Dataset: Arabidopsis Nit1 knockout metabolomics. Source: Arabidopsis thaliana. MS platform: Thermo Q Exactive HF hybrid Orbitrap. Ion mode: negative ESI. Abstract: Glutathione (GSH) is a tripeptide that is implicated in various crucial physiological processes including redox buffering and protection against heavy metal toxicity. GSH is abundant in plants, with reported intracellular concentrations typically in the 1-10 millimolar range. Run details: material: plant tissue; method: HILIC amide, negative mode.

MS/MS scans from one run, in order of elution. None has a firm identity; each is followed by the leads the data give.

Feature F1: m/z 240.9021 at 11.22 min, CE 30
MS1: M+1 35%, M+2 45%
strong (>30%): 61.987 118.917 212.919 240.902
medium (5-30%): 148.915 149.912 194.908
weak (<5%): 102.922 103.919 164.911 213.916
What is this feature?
Likely inorganic or metal-containing ion.

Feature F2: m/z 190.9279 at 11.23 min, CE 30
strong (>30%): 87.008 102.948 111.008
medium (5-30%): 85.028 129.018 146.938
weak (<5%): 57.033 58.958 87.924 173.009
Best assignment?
Likely inorganic or metal-containing ion. The spectrum may be mixed.

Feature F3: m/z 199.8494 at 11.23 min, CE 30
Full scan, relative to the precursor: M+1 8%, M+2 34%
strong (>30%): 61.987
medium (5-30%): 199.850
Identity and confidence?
Likely inorganic or metal-containing ion.
